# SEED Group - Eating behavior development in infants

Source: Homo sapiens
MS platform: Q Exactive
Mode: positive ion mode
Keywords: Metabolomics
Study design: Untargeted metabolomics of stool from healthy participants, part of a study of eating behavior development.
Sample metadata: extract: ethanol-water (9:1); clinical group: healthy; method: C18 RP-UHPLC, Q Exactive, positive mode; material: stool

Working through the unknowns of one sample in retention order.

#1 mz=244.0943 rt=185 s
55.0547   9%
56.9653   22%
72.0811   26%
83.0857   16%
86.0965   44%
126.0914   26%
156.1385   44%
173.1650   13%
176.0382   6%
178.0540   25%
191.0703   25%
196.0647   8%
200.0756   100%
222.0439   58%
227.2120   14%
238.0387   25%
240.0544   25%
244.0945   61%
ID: The ion is C12H15NNaO3+. This ion alone may not settle the call. Some main peaks are unassigned, so the spectrum may be mixed.

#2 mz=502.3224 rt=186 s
87.0442   19% C4H7O2+
89.0598   100% C4H9O2+
109.0050   7%
131.0706   3%
133.0860   45%
135.0206   7%
153.0313   7%
164.0708   12% C9H10NO2+
177.1122   9% C8H17O4+
179.0473   4%
182.0813   11% C9H12NO3+
238.0386   3%
308.1406   3%
339.1669   5%
339.6678   5%
340.1712   3%
381.1338   4%
447.3466   4%
ID: The ion is C22H48NO11+.
Chance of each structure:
- NCCOCCOCCOCCOCCOCCOCCOCCOCCOCCOCCO as [M+H]+, p=0.24
- C=COCCOCCOCCOCCOCCOCCOCCOCCOCCOCCO as [M+NH4]+, p=0.16
- CC(C)(C)OC(=O)COCCOCCOCCOCCOCCOCCOCCOCCO as [M+NH4]+, p=0.04
- CCOCCOCCOCCOCCOCCOCCOCCOCCOCCOC(C)=O as [M+NH4]+, p=0.04
- CCOCCOCCOCCOCCOCCOCCOCCOCCOCCC(=O)OC as [M+NH4]+, p=0.03
- not listed, p=0.49

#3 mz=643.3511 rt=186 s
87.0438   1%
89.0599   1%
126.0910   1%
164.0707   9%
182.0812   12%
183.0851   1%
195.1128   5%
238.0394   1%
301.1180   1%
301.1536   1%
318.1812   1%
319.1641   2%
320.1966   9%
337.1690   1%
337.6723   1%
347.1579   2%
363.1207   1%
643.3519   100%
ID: Best ion formula, uncertain: C27H56NaO15+. This ion alone may not settle the call.

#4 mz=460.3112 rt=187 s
55.0547   1%
73.0287   2%
73.0651   3%
87.0442   10% C4H7O2+
89.0598   100% C4H9O2+
90.0631   7%
102.0915   1%
107.0705   2%
131.0706   3%
133.0860   48%
134.0894   5%
164.0706   2%
175.0970   1%
177.1122   10% C8H17O4+
178.1156   1%
182.0814   2%
371.2290   2%
447.3471   2%
ID: C20H46NO10+; most likely C20H42O10 as [M+NH4]+. No structure assigned. Likely class: Organooxygen compounds.
Chance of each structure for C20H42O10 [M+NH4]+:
- PEG-10EO, CCOCCOCCOCCOCCOCCOCCOCCOCCOCCO, p=0.49
- not listed, p=0.51

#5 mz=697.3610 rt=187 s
62.0605   3%
73.0651   2%
87.0441   16% C4H7O2+
89.0598   100% C4H9O2+
90.0631   7%
107.0704   2%
117.0910   2%
131.0705   4% C6H11O3+
133.0859   59%
134.0891   5%
164.0707   6%
175.0964   2%
177.1123   13% C8H17O4+
182.0813   8%
337.1680   2%
347.1577   2%
447.3459   2%
697.3615   3% C32H57O16+ (precursor)
ID: Best ion formula, uncertain: C32H57O16+. A better scan would help confirm this.

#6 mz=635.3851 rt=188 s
73.0651   3%
87.0442   15% C4H7O2+
89.0598   100% C4H9O2+ from *CCOCCO
90.0631   2%
107.0702   1%
117.0911   2%
131.0704   4%
133.0860   52%
134.0892   2%
175.0963   2%
177.1122   10% C8H17O4+ from *CCOCCOCCOCCO
221.1389   1%
447.3462   1%
ID: [M+H]+ of C28H58O15, probably HO-PEG14-OH, OCCOCCOCCOCCOCCOCCOCCOCCOCCOCCOCCOCCOCCOCCO. Likely class: Organooxygen compounds.
Chance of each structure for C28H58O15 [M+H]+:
- HO-PEG14-OH, OCCOCCOCCOCCOCCOCCOCCOCCOCCOCCOCCOCCOCCOCCO, p=0.83
- not listed, p=0.17

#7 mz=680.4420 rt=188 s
73.0651   2%
87.0442   14% C4H7O2+
89.0598   100% C4H9O2+
90.0631   2%
103.0389   3%
107.0704   1%
117.0909   2%
131.0704   4% C6H11O3+
133.0860   60%
134.0891   2%
175.0965   3%
177.1122   15% C8H17O4+
221.1393   2%
447.3485   2%
ID: C30H66NO15+; most likely C30H62O15 as [M+NH4]+. No structure assigned. Likely class: Organooxygen compounds.
Chance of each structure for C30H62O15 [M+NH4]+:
- CCOCCOCCOCCOCCOCCOCCOCCOCCOCCOCCOCCOCCOCCOCCO, p=0.43
- OCCOCCOCCOCCOCCOCCOCCCCOCCOCCOCCOCCOCCOCCOCCO, p=0.17
- not listed, p=0.40

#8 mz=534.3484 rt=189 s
59.0496   82% C3H7O+
73.0651   4%
87.0441   11% C4H7O2+
89.0598   100% C4H9O2+
103.0754   99% C5H11O2+ from *CCOCCOC
104.0786   2%
107.0702   2%
117.0910   5% C6H13O2+
131.0705   3%
133.0860   60%
134.0890   2%
147.1016   33% C7H15O3+ from *CCOCCOCCOC
175.0964   2%
177.1122   15% C8H17O4+
206.1177   3%
221.1385   2%
447.3472   4%
517.3218   3%
ID: [M+NH4]+ of C23H48O12, probably COCCOCCOCCOCCOCCOCCOCCOCCOCCOCCOCCO. Likely class: Organooxygen compounds.
Chance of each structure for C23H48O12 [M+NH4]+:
- COCCOCCOCCOCCOCCOCCOCCOCCOCCOCCOCCO, p=0.72
- not listed, p=0.28

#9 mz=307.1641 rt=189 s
70.0655   5% C4H8N+
81.0701   8% C6H9+
86.0966   4% C5H12N+
89.0598   16%
93.0699   6% C7H9+
124.0758   15% C7H10NO+
133.0861   7%
136.0758   26% C8H10NO+
138.0914   5% C8H12NO+
164.0707   100% C9H10NO2+
165.0746   6%
166.0863   8% C9H12NO2+
182.0813   29% C9H12NO3+
189.0550   7% C11H9O3+
221.0831   5%
230.0887   8%
239.0935   14% C15H13NO2+•
289.1542   7% C16H21N2O3+
ID: Best ion formula, uncertain: C16H23N2O4+. A better scan would help confirm this.

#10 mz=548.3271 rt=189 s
73.0287   100% C3H5O2+
73.0650   2%
87.0441   10% C4H7O2+
89.0598   84% C4H9O2+
90.0629   2%
103.0391   2%
103.0753   2%
107.0703   2%
117.0546   3%
117.0910   2%
131.0702   3%
133.0859   50%
134.0891   2%
161.0811   2%
177.1122   14% C8H17O4+
205.1072   6% C9H17O5+
221.1385   2%
447.3474   2%
ID: C23H50NO13+; most likely C23H46O13 as [M+NH4]+. No structure assigned. Likely class: Carboxylic acids and derivatives.
Chance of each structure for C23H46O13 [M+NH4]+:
- O=COCCOCCOCCOCCOCCOCCOCCOCCOCCOCCOCCO (in silico), p=0.20
- not listed, p=0.80

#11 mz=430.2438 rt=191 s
81.0701   9% C6H9+
84.0809   8% C5H10N+ tetrahydropyridinium (piperidine type)
86.0965   3%
87.0442   4% C4H7O2+ from *CCC(=O)OC
89.0598   6% C4H9O2+ from *CCC(=O)OC
95.0855   3%
99.0441   6% C5H7O2+
102.0913   7% C5H12NO+
115.0390   12% C5H7O3+ from *C(=O)CCC(=O)OC
123.1168   28% C9H15+
133.0861   3%
159.0653   26% C7H11O4+ from *CCOC(=O)CCC(=O)OC
176.0919   4% C7H14NO4+
216.1233   100% C10H18NO4+
217.1266   4%
242.1387   4%
273.1234   12%
430.2438   24% C21H36NO8+ (precursor)
ID: [M+H]+ of C21H35NO8, probably COC(=O)CCC(=O)OCCN1C(C)(C)CC(OC(=O)CCC(=O)OC)CC1(C)C. Likely class: Carboxylic acids and derivatives.
Chance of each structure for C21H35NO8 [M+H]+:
- COC(=O)CCC(=O)OCCN1C(C)(C)CC(OC(=O)CCC(=O)OC)CC1(C)C, p=0.76
- not listed, p=0.24

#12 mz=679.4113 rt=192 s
73.0651   3%
87.0441   17% C4H7O2+
89.0598   100% C4H9O2+ from *CCOCCO
90.0631   2%
107.0703   1%
117.0910   2%
131.0703   4% C6H11O3+
133.0860   50%
134.0892   1%
175.0965   2%
177.1121   10% C8H17O4+ from *CCOCCOCCOCCO
221.1384   1%
447.3472   1%
ID: [M+H]+ of C30H62O16, probably HO-PEG15-OH, OCCOCCOCCOCCOCCOCCOCCOCCOCCOCCOCCOCCOCCOCCOCCO. Likely class: Organooxygen compounds.
Chance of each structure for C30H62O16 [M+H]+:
- HO-PEG15-OH, OCCOCCOCCOCCOCCOCCOCCOCCOCCOCCOCCOCCOCCOCCOCCO, p=0.86
- not listed, p=0.14

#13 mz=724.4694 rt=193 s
73.0651   2%
87.0442   18% C4H7O2+
89.0598   100% C4H9O2+
90.0632   2%
103.0390   3%
107.0703   2%
117.0911   2%
131.0703   4% C6H11O3+
133.0860   57%
134.0893   2%
175.0966   3%
177.1122   14% C8H17O4+
221.1385   2%
447.3473   2%
ID: Best ion formula, uncertain: C32H70NO16+.
Chance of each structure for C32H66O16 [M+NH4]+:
- OCCOCCOCCOCCOCCOCCOCCOCCCCOCCOCCOCCOCCOCCOCCOCCO (in silico), p=0.11
- CCOCCOCCOCCOCCOCCOCCOCCOCCOCCOCCOCCOCCOCCOCCOCCO, p=0.04
- not listed, p=0.85

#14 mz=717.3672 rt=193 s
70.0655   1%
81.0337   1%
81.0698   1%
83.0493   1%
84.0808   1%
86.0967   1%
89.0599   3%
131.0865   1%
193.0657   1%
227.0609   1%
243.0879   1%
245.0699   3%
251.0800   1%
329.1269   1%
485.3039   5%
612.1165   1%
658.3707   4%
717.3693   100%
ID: Fragments with one fitting formula: 89.0599 C4H9O2+, 86.0967 C5H12N+, 84.0808 C5H10N+, 83.0493 C5H7O+, 81.0698 C6H9+, 81.0337 C5H5O+, 70.0655 C4H8N+. Commonly read as 89.0599 (polyethylene glycol unit), 86.0967 (leucine or isoleucine immonium), 84.0808 (lysine or pipecolate immonium), though other structures fit. Formula: undetermined. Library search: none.

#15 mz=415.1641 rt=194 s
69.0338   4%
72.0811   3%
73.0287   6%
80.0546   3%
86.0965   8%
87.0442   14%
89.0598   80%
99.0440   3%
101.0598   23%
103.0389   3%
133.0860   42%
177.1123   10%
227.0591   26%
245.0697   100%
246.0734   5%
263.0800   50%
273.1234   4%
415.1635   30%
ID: Fragments with one fitting formula: 101.0598 C5H9O2+, 89.0598 C4H9O2+, 87.0442 C4H7O2+, 86.0965 C5H12N+, 73.0287 C3H5O2+. Commonly read as 89.0598 (polyethylene glycol unit), though other structures fit. Tentative formulas, best first: C17H27N4O6S+, score 0.17. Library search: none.

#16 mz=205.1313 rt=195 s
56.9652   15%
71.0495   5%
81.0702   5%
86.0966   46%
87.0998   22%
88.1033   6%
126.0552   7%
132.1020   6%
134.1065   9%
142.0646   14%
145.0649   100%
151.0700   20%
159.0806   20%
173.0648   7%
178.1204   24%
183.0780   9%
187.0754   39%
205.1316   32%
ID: Best ion formula, uncertain: C10H18N2NaO+. A better scan would help confirm this. Some main peaks are unassigned, so the spectrum may be mixed.

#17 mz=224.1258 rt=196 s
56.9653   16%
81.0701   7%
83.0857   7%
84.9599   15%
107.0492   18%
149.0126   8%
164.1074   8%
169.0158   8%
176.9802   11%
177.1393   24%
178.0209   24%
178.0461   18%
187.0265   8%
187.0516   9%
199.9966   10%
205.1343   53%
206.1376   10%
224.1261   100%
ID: The ion is C10H19NNaO3+. This ion alone may not settle the call. Some main peaks are unassigned, so the spectrum may be mixed.

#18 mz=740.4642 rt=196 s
73.0650   3%
87.0442   19% C4H7O2+
89.0598   100% C4H9O2+ from *CCOCCO
90.0631   2%
117.0910   2%
131.0703   5% C6H11O3+
133.0860   53%
134.0893   1%
175.0965   3%
177.1122   11% C8H17O4+ from *CCOCCOCCOCCO
221.1384   2%
ID: [M+NH4]+ of C32H66O17, probably HO-PEG16-OH, OCCOCCOCCOCCOCCOCCOCCOCCOCCOCCOCCOCCOCCOCCOCCOCCO. Likely class: Organooxygen compounds.
Chance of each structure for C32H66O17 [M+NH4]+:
- HO-PEG16-OH, OCCOCCOCCOCCOCCOCCOCCOCCOCCOCCOCCOCCOCCOCCOCCOCCO, p=0.84
- not listed, p=0.16

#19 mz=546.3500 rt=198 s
71.0494   3%
73.0287   27% C3H5O2+
73.0651   3%
87.0442   63% C4H7O2+
88.0475   3%
89.0598   100% C4H9O2+
107.0702   3%
113.0598   6% C6H9O2+
115.0754   86% C6H11O2+
117.0910   3%
131.0704   5% C6H11O3+
133.0860   49%
159.1018   7% C8H15O3+
175.0967   2%
177.1123   13% C8H17O4+
447.3474   3%
506.2701   3%
546.3536   3% C24H52NO12+ (precursor)
ID: Tentatively C=COCCOCCOCCOCCOCCOCCOCCOCCOCCOCCOCCO (C24H48O12, [M+NH4]+).
Chance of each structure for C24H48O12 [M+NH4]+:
- C=COCCOCCOCCOCCOCCOCCOCCOCCOCCOCCOCCO, p=0.53
- not listed, p=0.47

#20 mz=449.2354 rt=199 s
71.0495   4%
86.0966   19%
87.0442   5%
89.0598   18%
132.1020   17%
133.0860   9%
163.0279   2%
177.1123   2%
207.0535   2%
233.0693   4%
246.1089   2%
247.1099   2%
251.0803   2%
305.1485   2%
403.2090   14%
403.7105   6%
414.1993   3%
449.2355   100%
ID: Neutral losses: H2O + NH3 to 414.1993. Fragments with one fitting formula: 132.1020 C6H14NO2+, 89.0598 C4H9O2+, 87.0442 C4H7O2+, 86.0966 C5H12N+, 71.0495 C4H7O+. Commonly read as 89.0598 (polyethylene glycol unit), 86.0966 (leucine or isoleucine immonium), though other structures fit. Formula: undetermined. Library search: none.

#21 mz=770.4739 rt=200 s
59.0496   10% C3H7O+
73.0287   3%
73.0651   2%
87.0442   95% C4H7O2+
89.0598   100% C4H9O2+
90.0631   4%
103.0754   11% C5H11O2+
107.0703   3%
113.0597   5% C6H9O2+
121.0860   3%
131.0704   26% C6H11O3+
133.0860   61%
134.0892   3%
147.1018   3%
175.0966   17% C8H15O4+
177.1122   17% C8H17O4+
219.1229   4% C10H19O5+
447.3467   3%
ID: Best ion formula, uncertain: C33H72NO18+.

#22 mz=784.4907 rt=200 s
73.0287   1%
73.0651   3%
87.0442   21% C4H7O2+
89.0598   100% C4H9O2+ from *CCOCCO
90.0631   2%
107.0704   1%
117.0910   2%
131.0704   5% C6H11O3+
133.0860   53%
134.0894   1%
175.0965   3%
177.1122   12% C8H17O4+ from *CCOCCOCCOCCO
221.1385   2%
447.3471   1%
ID: [M+NH4]+ of C34H70O18, probably HO-PEG17-OH, OCCOCCOCCOCCOCCOCCOCCOCCOCCOCCOCCOCCOCCOCCOCCOCCOCCO. Likely class: Organooxygen compounds.
Chance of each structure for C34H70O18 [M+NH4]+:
- HO-PEG17-OH, OCCOCCOCCOCCOCCOCCOCCOCCOCCOCCOCCOCCOCCOCCOCCOCCOCCO, p=0.87
- not listed, p=0.13

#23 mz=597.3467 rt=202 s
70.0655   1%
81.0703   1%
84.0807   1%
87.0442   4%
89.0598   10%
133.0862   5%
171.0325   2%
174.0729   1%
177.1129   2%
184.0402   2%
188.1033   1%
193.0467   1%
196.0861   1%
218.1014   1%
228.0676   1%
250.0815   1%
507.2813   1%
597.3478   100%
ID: Fragments with one fitting formula: 89.0598 C4H9O2+, 87.0442 C4H7O2+, 84.0807 C5H10N+, 70.0655 C4H8N+. Commonly read as 89.0598 (polyethylene glycol unit), though other structures fit. Formula: undetermined. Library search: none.

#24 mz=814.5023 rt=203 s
59.0496   11% C3H7O+
73.0287   2%
73.0651   3%
87.0442   100% C4H7O2+
89.0598   98% C4H9O2+
90.0631   3%
103.0754   10% C5H11O2+
107.0704   3%
113.0597   5% C6H9O2+
117.0910   2%
131.0704   26% C6H11O3+
133.0860   59%
134.0892   2%
147.1015   3%
175.0966   15% C8H15O4+
177.1122   14% C8H17O4+
219.1230   3%
447.3469   3%
ID: C35H76NO19+; most likely C35H72O19 as [M+NH4]+. No structure assigned. A better scan would help confirm this.
Chance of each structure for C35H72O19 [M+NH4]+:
- OCCOCCOCCOCCOCCOCCOCCOCCOCCOCCOCCOCCOCCOCCOCCOCCOCC(O)CO (in silico), p=0.06
- OCCOCCOCCOCCOCC(COCCOCCOCCO)(COCCOCCOCCOCCO)COCCOCCOCCOCCO, p=0.04
- not listed, p=0.90

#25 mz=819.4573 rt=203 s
79.0544   13% C6H7+
81.0336   14% C5H5O+
82.0371   3%
83.0496   5% C5H7O+
87.0443   4% C4H7O2+
89.0598   5% C4H9O2+
93.0698   3% C7H9+
95.0489   4% C6H7O+
97.0647   4% C6H9O+
105.0698   5% C8H9+
107.0490   3% C7H7O+
121.0645   3% C8H9O+
131.0857   4% C10H11+
133.0859   3%
133.1013   3%
495.9517   3%
570.1576   3%
819.4580   100% C35H72NaO19+ (precursor)
ID: Best ion formula, uncertain: C35H72NaO19+. This ion alone may not settle the call.
